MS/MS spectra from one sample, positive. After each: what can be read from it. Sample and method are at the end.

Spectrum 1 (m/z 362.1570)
(106.0651,100) [C7H8N+],(214.0836,97) [C11H13NNaO2+ (C6H12O4 lost)],(109.0260,44) [C4H6NaO2+],(192.1018,25) [C11H14NO2+ (C6H11NaO4 lost)],(171.0619,16) [C6H12NaO4+ (C11H13NO2 lost)]
(128.0470,9) [C7H7NNa+],(214.1078,3),(304.2714,2),(362.1586,2) [C17H25NNaO6+ (precursor)],(113.0134,2)
Tentative composition C17H25NNaO6+. Estimated probability 0.58. Elutes at 130 s.
Structure candidates for C17H25NO6 [M+Na]+, most likely first: 0.34 CCC(O)(C(=O)OCc1ccc(NCCCC(=O)O)cc1)C(C)O; 0.66 other

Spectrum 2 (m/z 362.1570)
(106.0651,100) [C7H8N+],(214.0837,94) [C11H13NNaO2+ (C6H12O4 lost)],(109.0260,44) [C4H6NaO2+],(192.1019,24) [C11H14NO2+ (C6H11NaO4 lost)],(171.0619,20) [C6H12NaO4+ (C11H13NO2 lost)]
(362.1563,3) [C17H25NNaO6+ (precursor)],(128.0468,2),(104.0709,2),(156.9831,2),(140.9490,2)
Tentative composition C17H25NNaO6+. Estimated probability 0.58. Elutes at 131 s.
Structure candidates for C17H25NO6 [M+Na]+, most likely first: 0.34 CCC(O)(C(=O)OCc1ccc(NCCCC(=O)O)cc1)C(C)O; 0.66 other

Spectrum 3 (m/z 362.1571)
(106.0652,100) [C7H8N+],(109.0261,13) [C4H6NaO2+],(214.0829,13) [C11H13NNaO2+ (C6H12O4 lost)],(289.9860,4),(220.0525,4)
Tentative composition C17H25NNaO6+. Estimated probability 0.52. Elutes at 132 s.

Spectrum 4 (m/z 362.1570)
(106.0651,100) [C7H8N+],(214.0836,97) [C11H13NNaO2+ (C6H12O4 lost)],(109.0259,57) [C4H6NaO2+],(192.1011,23) [C11H14NO2+ (C6H11NaO4 lost)],(171.0632,11) [C6H12NaO4+ (C11H13NO2 lost)]
(220.0506,7),(128.0476,6) [C7H7NNa+],(61.9900,4)
Tentative composition C17H25NNaO6+. Estimated probability 0.58. Elutes at 133 s.
Structure candidates for C17H25NO6 [M+Na]+, most likely first: 0.34 CCC(O)(C(=O)OCc1ccc(NCCCC(=O)O)cc1)C(C)O; 0.66 other

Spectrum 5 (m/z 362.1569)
(214.0844,100) [C11H13NNaO2+ (C6H12O4 lost)],(106.0651,89) [C7H8N+],(109.0260,42) [C4H6NaO2+],(192.1021,31) [C11H14NO2+ (C6H11NaO4 lost)],(171.0621,15) [C6H12NaO4+ (C11H13NO2 lost)]
(267.8904,7),(327.0353,7),(54.0795,7)
Tentative composition C17H25NNaO6+. Estimated probability 0.58. Elutes at 134 s.
Structure candidates for C17H25NO6 [M+Na]+, most likely first: 0.34 CCC(O)(C(=O)OCc1ccc(NCCCC(=O)O)cc1)C(C)O; 0.66 other

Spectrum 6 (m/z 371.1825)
(111.0442,100) [C6H7O2+],(165.0544,58) [C9H9O3+],(304.2503,13),(70.9495,6)
Tentative composition C20H28NaO5+. Estimated probability 0.61. Elutes at 335 s.

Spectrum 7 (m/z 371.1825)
(371.1825,100) [C20H28NaO5+ (precursor)],(165.0546,24) [C9H9O3+],(259.1310,17) [C14H20NaO3+ (C6H8O2 lost)],(353.1738,15),(111.0438,12) [C6H7O2+]
(261.1458,7) [C14H22NaO3+ (C6H6O2 lost)],(205.0840,3) [C10H14NaO3+ (C10H14O2 lost)],(133.0260,3) [C6H6NaO2+],(247.1313,2) [C13H20NaO3+ (C7H8O2 lost)],(304.2436,2)
C20H28NaO5+; most likely C20H28O5 as [M+Na]+. No structure assigned. A better scan would help confirm this. Estimated probability 0.88. Elutes at 335 s.

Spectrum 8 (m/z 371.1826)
(371.1827,100) [C20H28NaO5+ (precursor)],(259.1305,24) [C14H20NaO3+ (C6H8O2 lost)],(353.1718,14) [C20H26NaO4+ (H2O lost)],(165.0546,12) [C9H9O3+],(111.0440,4) [C6H7O2+]
(205.0835,4) [C10H14NaO3+ (C10H14O2 lost)],(261.1470,2),(247.1302,1) [C13H20NaO3+ (C7H8O2 lost)],(201.8445,1),(304.2616,1)
C20H28NaO5+; most likely C20H28O5 as [M+Na]+. No structure assigned. A better scan would help confirm this. Estimated probability 0.88. Elutes at 336 s.

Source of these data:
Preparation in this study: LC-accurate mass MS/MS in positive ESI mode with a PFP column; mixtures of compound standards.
Method: positive ESI, PFP column
Run type: standard
Material: mixture of reference compounds (metabolites and exposome chemicals)
Data set: 2022 CASMI Contest - Raw Data
